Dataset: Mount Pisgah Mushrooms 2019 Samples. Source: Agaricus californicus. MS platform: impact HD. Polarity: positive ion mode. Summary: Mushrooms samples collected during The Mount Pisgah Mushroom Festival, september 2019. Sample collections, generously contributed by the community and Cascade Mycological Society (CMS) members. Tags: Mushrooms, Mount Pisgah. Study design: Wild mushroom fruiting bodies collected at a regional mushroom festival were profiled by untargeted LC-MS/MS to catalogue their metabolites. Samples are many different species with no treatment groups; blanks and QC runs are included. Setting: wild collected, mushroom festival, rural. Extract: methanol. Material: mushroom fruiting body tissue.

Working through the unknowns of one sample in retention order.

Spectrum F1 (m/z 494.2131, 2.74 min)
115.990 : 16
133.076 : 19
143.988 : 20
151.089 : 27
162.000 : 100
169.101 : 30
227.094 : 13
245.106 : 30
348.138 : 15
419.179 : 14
Precursor loses C2H5NO2 to 419.179. Low-mass fragments fit 169.101 C13H13+, 133.076 C8H9N2+.

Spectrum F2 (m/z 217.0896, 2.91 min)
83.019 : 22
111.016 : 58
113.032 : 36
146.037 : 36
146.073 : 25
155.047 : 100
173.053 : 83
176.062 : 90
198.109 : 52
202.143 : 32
Not annotated.

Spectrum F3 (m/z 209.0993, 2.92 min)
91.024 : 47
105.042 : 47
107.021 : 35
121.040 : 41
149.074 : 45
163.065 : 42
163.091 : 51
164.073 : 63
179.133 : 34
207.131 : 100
Not annotated.

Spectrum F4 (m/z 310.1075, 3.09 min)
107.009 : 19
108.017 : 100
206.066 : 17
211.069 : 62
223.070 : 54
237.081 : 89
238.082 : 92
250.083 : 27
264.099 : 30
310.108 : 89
Tentative composition C18H16NO4+. Some main peaks are unassigned, so the spectrum may be mixed.

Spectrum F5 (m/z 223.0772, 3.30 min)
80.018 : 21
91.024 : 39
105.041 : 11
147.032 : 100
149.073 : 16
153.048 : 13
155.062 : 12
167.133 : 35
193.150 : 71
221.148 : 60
Not annotated.

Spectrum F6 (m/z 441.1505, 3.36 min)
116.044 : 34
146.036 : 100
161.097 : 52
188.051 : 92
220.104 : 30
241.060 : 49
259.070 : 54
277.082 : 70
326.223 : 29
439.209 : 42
No confident match or formula.

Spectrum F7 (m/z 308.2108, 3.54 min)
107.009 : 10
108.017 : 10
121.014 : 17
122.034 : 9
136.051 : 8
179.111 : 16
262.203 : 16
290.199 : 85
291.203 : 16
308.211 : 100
Candidate ion formulas, none certain: C13H31N3O3P+, score 0.14. Precursor loses H2O to 290.199.

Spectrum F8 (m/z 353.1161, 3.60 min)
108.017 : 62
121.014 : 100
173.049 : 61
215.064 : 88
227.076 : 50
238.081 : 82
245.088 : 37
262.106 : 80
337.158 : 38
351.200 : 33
No annotation.

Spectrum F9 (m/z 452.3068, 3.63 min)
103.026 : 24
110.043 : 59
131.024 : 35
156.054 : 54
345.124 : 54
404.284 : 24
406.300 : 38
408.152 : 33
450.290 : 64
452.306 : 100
Precursor loses CH2O2 to 406.300.

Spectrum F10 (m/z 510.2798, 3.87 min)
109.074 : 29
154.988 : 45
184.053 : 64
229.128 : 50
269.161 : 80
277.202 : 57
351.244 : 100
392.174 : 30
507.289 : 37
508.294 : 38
No confident match or formula.

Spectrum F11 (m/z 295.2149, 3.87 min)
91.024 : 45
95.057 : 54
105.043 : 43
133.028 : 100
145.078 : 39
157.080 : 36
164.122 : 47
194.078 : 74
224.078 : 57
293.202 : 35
No confident match or formula.

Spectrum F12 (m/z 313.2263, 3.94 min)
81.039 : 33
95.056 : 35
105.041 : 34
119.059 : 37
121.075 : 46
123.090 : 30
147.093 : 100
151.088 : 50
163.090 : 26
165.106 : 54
No annotation.

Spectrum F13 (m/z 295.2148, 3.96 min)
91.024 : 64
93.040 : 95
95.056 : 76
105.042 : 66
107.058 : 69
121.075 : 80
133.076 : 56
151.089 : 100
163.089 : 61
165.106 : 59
Low-mass fragments fit 133.076 C8H9N2+.

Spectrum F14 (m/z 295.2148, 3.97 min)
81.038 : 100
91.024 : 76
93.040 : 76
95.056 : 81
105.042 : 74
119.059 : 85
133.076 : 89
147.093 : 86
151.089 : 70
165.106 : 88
Low-mass fragments fit 133.076 C8H9N2+.

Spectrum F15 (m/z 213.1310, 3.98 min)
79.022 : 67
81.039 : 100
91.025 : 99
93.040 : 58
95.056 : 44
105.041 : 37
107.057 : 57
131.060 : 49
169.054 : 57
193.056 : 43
Unassigned.
